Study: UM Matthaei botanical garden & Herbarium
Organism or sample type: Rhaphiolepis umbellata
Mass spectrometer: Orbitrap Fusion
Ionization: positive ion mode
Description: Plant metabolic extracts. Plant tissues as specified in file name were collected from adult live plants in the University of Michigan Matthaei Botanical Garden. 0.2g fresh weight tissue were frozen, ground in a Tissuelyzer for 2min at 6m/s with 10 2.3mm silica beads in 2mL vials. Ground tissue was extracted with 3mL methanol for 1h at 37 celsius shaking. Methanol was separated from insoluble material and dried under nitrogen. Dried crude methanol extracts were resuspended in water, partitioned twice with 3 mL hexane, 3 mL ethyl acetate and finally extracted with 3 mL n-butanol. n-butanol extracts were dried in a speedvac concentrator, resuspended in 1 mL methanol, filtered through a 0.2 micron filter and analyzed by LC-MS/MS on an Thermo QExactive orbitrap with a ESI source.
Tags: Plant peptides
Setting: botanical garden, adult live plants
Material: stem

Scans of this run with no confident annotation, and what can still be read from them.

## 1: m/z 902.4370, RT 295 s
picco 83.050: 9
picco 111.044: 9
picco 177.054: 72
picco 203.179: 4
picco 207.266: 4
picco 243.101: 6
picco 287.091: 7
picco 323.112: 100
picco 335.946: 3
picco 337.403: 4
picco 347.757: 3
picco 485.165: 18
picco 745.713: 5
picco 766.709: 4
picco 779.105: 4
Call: C43H68NO19+; most likely C43H64O19 as [M+NH4]+. No structure assigned.
Peak formulas, by exact mass: 83.050 = C5H7O+; 111.044 = C6H7O2+; 177.054 = C10H9O3+; 243.101 = C15H15O3+; 287.091 = C16H15O5+; 323.112 = C16H19O7+; 485.165 = C22H29O12+

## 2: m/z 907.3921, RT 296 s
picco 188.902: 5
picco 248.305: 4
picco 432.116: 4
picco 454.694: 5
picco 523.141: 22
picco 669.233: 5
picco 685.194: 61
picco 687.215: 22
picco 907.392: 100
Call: C43H64NaO19+; most likely C43H64O19 as [M+Na]+. No structure assigned.
Peak formulas, by exact mass: 523.141 = C22H28NaO13+; 685.194 = C28H38NaO18+; 907.392 = C43H64NaO19+ precursor

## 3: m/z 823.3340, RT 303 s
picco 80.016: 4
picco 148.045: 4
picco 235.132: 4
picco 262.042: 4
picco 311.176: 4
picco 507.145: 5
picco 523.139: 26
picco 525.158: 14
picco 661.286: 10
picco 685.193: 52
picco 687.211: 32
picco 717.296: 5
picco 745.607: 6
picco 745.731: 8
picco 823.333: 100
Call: C38H56NaO18+; most likely C38H56O18 as [M+Na]+. No structure assigned.
Peak formulas, by exact mass: 235.132 = C14H19O3+; 507.145 = C22H28NaO12+; 525.158 = C22H30NaO13+; 685.193 = C28H38NaO18+ (loss of C10H18); 717.296 = C33H49O17+ (loss of C5H7NaO); 823.333 = C38H56NaO18+ precursor

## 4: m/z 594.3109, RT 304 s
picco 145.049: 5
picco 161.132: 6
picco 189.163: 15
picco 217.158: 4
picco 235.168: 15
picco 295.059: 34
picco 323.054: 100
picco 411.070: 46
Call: The ion is C27H48NO13+. A better scan would help confirm this.
Peak formulas, by exact mass: 145.049 = C6H9O4+; 161.132 = C12H17+; 189.163 = C14H21+; 235.168 = C15H23O2+; 295.059 = C17H11O5+; 323.054 = C18H11O6+

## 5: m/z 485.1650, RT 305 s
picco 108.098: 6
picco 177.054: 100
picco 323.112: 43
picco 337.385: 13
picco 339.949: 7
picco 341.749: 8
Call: Tentative composition C22H29O12+.
Peak formulas, by exact mass: 177.054 = C10H9O3+; 323.112 = C16H19O7+ (loss of C6H10O5)

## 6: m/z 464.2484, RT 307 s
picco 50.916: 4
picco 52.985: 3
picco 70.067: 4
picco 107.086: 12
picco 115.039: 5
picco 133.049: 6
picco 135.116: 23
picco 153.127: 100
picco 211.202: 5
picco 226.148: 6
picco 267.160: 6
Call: Tentative composition C21H38NO10+.
Peak formulas, by exact mass: 107.086 = C8H11+; 115.039 = C5H7O3+; 133.049 = C5H9O4+; 135.116 = C10H15+; 153.127 = C10H17O+; 267.160 = C15H23O4+ (loss of C6H15NO6)

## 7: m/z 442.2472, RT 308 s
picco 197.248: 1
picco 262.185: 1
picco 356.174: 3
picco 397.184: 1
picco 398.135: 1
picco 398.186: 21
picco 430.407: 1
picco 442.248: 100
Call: Tentative composition C21H38NaO8+. What was isolated is the M+1 isotope of that ion.

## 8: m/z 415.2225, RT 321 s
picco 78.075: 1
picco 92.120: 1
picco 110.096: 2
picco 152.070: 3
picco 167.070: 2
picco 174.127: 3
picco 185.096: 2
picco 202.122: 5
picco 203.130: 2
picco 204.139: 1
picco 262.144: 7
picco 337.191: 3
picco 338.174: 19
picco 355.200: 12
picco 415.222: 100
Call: Tentative composition C23H31N2O5+.
Peak formulas, by exact mass: 110.096 = C7H12N+; 152.070 = C8H10NO2+; 167.070 = C9H11O3+; 174.127 = C12H16N+; 185.096 = C13H13O+; 202.122 = C13H16NO+; 262.144 = C15H20NO3+ (loss of C8H11NO2); 337.191 = C21H25N2O2+ (loss of C2H6O3); 338.174 = C21H24NO3+ (loss of C2H7NO2); 355.200 = C21H27N2O3+ (loss of C2H4O2); 415.222 = C23H31N2O5+ precursor

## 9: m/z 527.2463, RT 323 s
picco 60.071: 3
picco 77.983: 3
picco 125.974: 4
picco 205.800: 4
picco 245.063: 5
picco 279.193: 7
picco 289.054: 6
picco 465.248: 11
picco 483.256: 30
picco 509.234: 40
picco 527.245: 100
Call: C24H40NaO11+; most likely C24H40O11 as [M+Na]+. No structure assigned.
Peak formulas, by exact mass: 245.063 = C8H14NaO7+; 279.193 = C15H28NaO3+; 483.256 = C23H40NaO9+ (loss of CO2); 509.234 = C24H38NaO10+ (loss of H2O); 527.245 = C24H40NaO11+ precursor

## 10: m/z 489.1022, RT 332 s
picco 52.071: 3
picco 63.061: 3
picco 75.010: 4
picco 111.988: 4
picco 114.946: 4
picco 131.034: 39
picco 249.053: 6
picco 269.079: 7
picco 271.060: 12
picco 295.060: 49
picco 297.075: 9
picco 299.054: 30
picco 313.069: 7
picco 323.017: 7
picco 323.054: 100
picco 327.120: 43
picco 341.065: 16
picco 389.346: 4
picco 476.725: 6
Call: Tentative composition C23H21O12+.
Peak formulas, by exact mass: 131.034 = C5H7O4+; 249.053 = C16H9O3+; 271.060 = C15H11O5+; 295.060 = C17H11O5+ (loss of C6H10O7); 297.075 = C17H13O5+ (loss of C6H8O7); 299.054 = C16H11O6+ (loss of C7H10O6); 323.054 = C18H11O6+ (loss of C5H10O6); 341.065 = C18H13O7+ (loss of C5H8O5)

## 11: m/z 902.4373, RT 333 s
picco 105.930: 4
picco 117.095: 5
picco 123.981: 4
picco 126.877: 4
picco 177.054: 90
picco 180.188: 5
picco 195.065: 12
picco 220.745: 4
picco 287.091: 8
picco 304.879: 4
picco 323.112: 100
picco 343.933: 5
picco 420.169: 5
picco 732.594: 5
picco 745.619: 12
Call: C43H68NO19+; most likely C43H64O19 as [M+NH4]+. No structure assigned.
Peak formulas, by exact mass: 177.054 = C10H9O3+; 195.065 = C10H11O4+; 287.091 = C16H15O5+; 323.112 = C16H19O7+

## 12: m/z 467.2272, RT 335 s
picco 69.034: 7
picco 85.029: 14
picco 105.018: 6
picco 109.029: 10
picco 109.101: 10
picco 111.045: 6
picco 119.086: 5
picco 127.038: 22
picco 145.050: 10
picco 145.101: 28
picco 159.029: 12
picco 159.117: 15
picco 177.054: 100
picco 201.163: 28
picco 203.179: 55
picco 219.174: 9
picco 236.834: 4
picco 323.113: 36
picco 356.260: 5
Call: The ion is C24H35O9+. A better scan would help confirm this.
Peak formulas, by exact mass: 69.034 = C4H5O+; 85.029 = C4H5O2+; 105.018 = C3H5O4+; 109.029 = C6H5O2+; 109.101 = C8H13+; 111.045 = C6H7O2+; 119.086 = C9H11+; 127.038 = C6H7O3+; 145.050 = C6H9O4+; 145.101 = C11H13+; 159.029 = C6H7O5+; 159.117 = C12H15+; 177.054 = C10H9O3+; 201.163 = C15H21+; 203.179 = C15H23+; 219.174 = C15H23O+; 323.113 = C16H19O7+ (loss of C8H16O2)

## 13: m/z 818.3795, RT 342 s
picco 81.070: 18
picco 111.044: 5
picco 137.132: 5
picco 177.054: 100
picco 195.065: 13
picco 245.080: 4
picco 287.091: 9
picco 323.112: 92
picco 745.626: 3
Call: Tentative composition C38H60NO18+. Another ion of the same compound would help confirm this.
Peak formulas, by exact mass: 81.070 = C6H9+; 111.044 = C6H7O2+; 137.132 = C10H17+; 177.054 = C10H9O3+; 195.065 = C10H11O4+; 287.091 = C16H15O5+; 323.112 = C16H19O7+

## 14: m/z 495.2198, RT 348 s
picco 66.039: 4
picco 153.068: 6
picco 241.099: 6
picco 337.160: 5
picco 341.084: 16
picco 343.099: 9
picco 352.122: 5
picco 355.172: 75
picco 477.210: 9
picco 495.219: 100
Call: C23H36NaO10+; most likely C23H36O10 as [M+Na]+. No structure assigned.
Peak formulas, by exact mass: 341.084 = C13H18NaO9+ (loss of C10H18O); 343.099 = C13H20NaO9+ (loss of C10H16O); 355.172 = C16H28NaO7+ (loss of C7H8O3); 495.219 = C23H36NaO10+ precursor

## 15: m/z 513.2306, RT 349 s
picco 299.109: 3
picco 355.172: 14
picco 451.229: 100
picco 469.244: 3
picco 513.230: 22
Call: Tentative composition C23H38NaO11+. Another ion of the same compound would help confirm this.
Peak formulas, by exact mass: 355.172 = C16H28NaO7+ (loss of C7H10O4); 451.229 = C22H36NaO8+ (loss of CH2O3); 513.230 = C23H38NaO11+ precursor

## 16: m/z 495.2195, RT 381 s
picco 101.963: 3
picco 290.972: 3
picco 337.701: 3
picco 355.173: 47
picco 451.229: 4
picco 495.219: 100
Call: Tentative composition C23H36NaO10+.
Peak formulas, by exact mass: 355.173 = C16H28NaO7+ (loss of C7H8O3); 451.229 = C22H36NaO8+ (loss of CO2); 495.219 = C23H36NaO10+ precursor
